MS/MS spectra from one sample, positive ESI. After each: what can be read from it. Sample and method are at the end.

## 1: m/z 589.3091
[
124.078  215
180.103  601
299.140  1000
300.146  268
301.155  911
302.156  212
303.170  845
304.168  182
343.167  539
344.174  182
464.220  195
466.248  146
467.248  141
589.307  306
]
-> No annotation. Retention time: 6.0 min.

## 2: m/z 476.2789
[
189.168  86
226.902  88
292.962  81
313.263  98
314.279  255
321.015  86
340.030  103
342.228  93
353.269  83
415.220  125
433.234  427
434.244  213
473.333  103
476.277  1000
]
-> Ion formula probably C21H44NNaO7P+. This scan alone may not settle the call. Retention time: 6.0 min.

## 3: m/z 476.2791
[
83.083  59
122.031  69
171.116  83
183.119  57
243.000  67
269.040  57
313.272  105 = C19H37O3+
320.976  65
353.264  136 = C19H38NaO4+
354.264  59
415.224  99 = C19H37NaO6P+ (loss of C2H7NO)
433.231  404 = C19H39NaO7P+ (loss of C2H5N)
434.238  164
476.273  1000 = precursor
]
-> A weak lead: LPE 16:0, C21H44NO7P, [M+Na]+. This scan alone may not settle the call. Confidence 0.51. Retention time: 6.0 min.

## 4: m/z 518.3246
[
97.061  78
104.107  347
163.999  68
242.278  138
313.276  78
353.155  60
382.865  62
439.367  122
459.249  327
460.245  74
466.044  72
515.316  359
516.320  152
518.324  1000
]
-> The ion is C24H50NNaO7P+. This scan alone may not settle the call. Retention time: 6.1 min.

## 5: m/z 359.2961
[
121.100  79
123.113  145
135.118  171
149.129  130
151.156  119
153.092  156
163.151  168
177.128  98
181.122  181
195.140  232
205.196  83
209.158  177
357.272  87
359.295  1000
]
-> Ion formula probably C24H39O2+. Retention time: 6.1 min.

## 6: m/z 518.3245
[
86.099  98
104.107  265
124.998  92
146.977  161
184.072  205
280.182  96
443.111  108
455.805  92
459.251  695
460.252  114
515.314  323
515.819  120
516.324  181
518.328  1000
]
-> Mass differences fit C3H9N to 459.251. Fragments with one fitting formula: 104.107 C5H14NO+. Commonly read as 104.107 (choline), though other structures fit. Retention time: 6.1 min.

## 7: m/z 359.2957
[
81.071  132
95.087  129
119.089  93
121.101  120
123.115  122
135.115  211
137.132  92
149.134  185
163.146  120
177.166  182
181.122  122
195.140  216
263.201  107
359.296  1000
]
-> The ion is C24H39O2+. Retention time: 6.1 min.

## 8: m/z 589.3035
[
180.103  346 = C10H14NO2+
297.126  104
299.088  81
299.141  1000 = C17H19N2O3+
300.146  182
301.158  395 = C22H21O+
302.168  66
303.173  373
343.165  277 = C19H23N2O4+
464.223  140 = C31H30NO3+
465.223  69
466.238  88 = C31H32NO3+
518.329  87
589.304  178 = precursor
]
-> [M+H]+ of C33H40N4O6; a weak lead is C=CC1=C(C)C(Cc2[nH]c(Cc3[nH]c(C=C4NC(=O)C(C)=C4CC)c(C)c3CCC(=O)O)c(CCC(=O)O)c2C)NC1=O or something close to it. Confidence 0.50. Retention time: 6.2 min.

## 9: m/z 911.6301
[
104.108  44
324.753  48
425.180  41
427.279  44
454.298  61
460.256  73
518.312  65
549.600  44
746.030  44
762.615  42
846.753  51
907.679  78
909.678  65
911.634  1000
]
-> Ion formula probably C45H92NaO16+. This ion alone may not settle the call. Retention time: 6.2 min.

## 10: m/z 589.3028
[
104.107  64 = C5H14NO+
124.076  46 = C7H10NO+
180.103  219 = C10H14NO2+
181.104  54
297.127  76 = C22H17O+
299.141  1000
300.145  259
301.155  351 = C17H21N2O3+
302.159  104
303.175  387 = C22H23O+
304.174  117
343.165  156 = C19H23N2O4+
464.227  125
589.303  150 = precursor
]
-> [M+H]+ of C33H40N4O6; a weak lead is C=CC1=C(C)C(Cc2[nH]c(Cc3[nH]c(C=C4NC(=O)C(C)=C4CC)c(C)c3CCC(=O)O)c(CCC(=O)O)c2C)NC1=O or something close to it. Confidence 0.51. Retention time: 6.2 min.

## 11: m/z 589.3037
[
180.102  378 = C10H14NO2+
181.106  114
297.125  65 = C17H17N2O3+
299.139  1000 = C17H19N2O3+
300.143  126
301.155  261 = C17H21N2O3+
303.170  500 = C17H23N2O3+
304.173  138
343.167  260
344.170  70
464.221  191
466.241  74 = C31H32NO3+
587.289  80
589.301  94 = precursor
]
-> [M+H]+ of C33H40N4O6; a weak lead is C=CC1=C(C)C(Cc2[nH]c(Cc3[nH]c(C=C4NC(=O)C(C)=C4CC)c(C)c3CCC(=O)O)c(CCC(=O)O)c2C)NC1=O or something close to it. Class: Tetrapyrroles and derivatives. Confidence 0.50. Retention time: 6.2 min.

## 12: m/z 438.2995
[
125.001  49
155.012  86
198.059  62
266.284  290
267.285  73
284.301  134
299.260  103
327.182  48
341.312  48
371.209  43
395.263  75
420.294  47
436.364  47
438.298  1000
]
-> The ion is C21H45NO6P+. This scan alone may not settle the call. Retention time: 6.2 min.

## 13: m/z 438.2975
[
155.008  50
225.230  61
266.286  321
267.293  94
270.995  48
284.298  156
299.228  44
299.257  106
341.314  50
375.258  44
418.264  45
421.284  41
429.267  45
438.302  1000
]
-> The ion is C21H45NO6P+. Retention time: 6.3 min.

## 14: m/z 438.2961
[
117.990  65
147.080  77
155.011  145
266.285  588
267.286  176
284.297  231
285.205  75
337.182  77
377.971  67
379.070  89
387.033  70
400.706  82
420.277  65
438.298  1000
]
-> A weak lead: LPE O-16:1, C21H44NO6P, [M+H]+. Retention time: 6.3 min.

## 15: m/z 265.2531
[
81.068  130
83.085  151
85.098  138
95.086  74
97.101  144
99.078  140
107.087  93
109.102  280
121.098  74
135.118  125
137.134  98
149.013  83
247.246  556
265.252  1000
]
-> The ion is C18H33O+. Retention time: 6.3 min.

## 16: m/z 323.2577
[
83.085  16 = C6H11+
85.102  13 = C6H13+
97.066  13 = C6H9O+
97.102  23 = C7H13+
121.103  21
153.129  24 = C10H17O+
163.148  15 = C12H19+
195.173  13 = C11H24NaO+
247.241  32
265.251  72
266.264  14
283.265  146 = C18H35O2+ (loss of HNaO)
284.269  24
323.257  1000 = precursor
]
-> Ion formula probably C18H36NaO3+. Confidence 0.85. Retention time: 6.3 min.

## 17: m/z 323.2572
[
79.056  17
83.085  39 = C6H11+
97.100  31 = C7H13+
111.079  17
121.101  23 = C9H13+
125.096  17 = C8H13O+
247.240  35
248.249  22
265.254  58 = C18H33O+ (loss of H3NaO2)
266.250  17
283.264  126 = C18H35O2+ (loss of HNaO)
284.266  22
321.248  19
323.257  1000 = precursor
]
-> Ion formula probably C18H36NaO3+. Confidence 0.85. Retention time: 6.3 min.

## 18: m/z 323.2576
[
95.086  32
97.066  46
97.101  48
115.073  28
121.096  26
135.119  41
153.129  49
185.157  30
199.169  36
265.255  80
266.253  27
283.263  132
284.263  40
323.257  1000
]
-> Ion formula probably C20H35O3+. Retention time: 6.3 min.

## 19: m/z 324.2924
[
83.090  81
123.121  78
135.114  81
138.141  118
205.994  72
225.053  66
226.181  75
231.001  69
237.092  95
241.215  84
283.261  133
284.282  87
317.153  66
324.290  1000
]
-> The ion is C20H38NO2+. This scan alone may not settle the call. Retention time: 6.4 min.

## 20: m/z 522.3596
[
104.109  243
125.002  63
184.074  1000 = C5H15NO4P+
185.085  58
211.861  38
318.951  41
339.289  99 = C21H39O3+
353.289  41
354.297  40
434.230  40
448.017  62
505.355  43
519.312  41
522.357  668 = precursor
]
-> Ion formula probably C26H53NO7P+. Class: Glycerophospholipids. Confidence 0.59. Retention time: 6.4 min.

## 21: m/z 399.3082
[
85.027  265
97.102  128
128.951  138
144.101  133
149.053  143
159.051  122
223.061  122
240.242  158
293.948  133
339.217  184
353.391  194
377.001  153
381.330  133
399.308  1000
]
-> Ion formula probably C21H44NaO5+. This ion alone may not settle the call. Much of the strong signal is not assigned to this ion. Retention time: 6.4 min.

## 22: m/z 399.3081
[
85.028  1000 = C4H5O2+
88.030  99
171.140  79
187.000  96
211.126  79
252.014  106
261.121  76
283.237  83
341.275  218
357.239  102
367.001  122
371.139  86
380.285  83
399.311  934 = precursor
]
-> Likely formula C21H44O5 ([M+Na]+, ion C21H44NaO5+). Class: Organooxygen compounds. This ion alone may not settle the call. Confidence 0.77. Retention time: 6.4 min.

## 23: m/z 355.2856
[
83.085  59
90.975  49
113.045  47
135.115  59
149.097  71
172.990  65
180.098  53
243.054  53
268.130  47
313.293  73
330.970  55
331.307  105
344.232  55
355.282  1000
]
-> Ion formula probably C21H39O4+. This scan alone may not settle the call. Retention time: 6.5 min.

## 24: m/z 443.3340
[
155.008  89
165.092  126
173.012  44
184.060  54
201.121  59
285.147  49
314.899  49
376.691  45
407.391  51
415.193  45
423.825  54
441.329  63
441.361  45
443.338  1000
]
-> Ion formula probably C23H48NaO6+. This ion alone may not settle the call. Retention time: 6.5 min.

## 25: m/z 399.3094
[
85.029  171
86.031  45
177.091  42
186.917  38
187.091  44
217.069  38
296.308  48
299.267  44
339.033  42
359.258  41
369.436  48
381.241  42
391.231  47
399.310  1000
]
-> Ion formula probably C21H44NaO5+. This ion alone may not settle the call. Retention time: 6.5 min.

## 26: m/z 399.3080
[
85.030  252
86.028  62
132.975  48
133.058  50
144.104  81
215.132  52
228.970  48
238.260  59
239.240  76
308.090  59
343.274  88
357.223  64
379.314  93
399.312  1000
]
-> Ion formula probably C21H44NaO5+. This ion alone may not settle the call. Retention time: 6.5 min.

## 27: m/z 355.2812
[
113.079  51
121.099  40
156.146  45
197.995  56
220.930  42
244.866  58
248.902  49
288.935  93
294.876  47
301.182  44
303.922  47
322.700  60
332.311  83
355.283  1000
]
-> Ion formula probably C19H40NaO4+. This ion alone may not settle the call. Retention time: 6.6 min.

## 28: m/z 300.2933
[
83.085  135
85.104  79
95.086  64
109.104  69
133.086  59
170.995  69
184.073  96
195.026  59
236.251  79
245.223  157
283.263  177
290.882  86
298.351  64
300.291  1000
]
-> Fragments with one fitting formula: 95.086 C7H11+, 83.085 C6H11+. Retention time: 6.6 min.

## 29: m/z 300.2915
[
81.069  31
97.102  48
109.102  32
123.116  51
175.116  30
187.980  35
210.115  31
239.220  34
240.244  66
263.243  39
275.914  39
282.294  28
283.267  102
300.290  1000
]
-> Likely formula C18H37NO2 ([M+H]+, ion C18H38NO2+). Retention time: 6.6 min.

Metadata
Organism or sample type: Homo sapiens
Acquired on: impact
Time: day 18
Clinical group: healthy
Extract: ethanol-water (9:1)
Method: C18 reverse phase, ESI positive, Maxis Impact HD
Material: feces
Project: Malawi Legume Study
MassIVE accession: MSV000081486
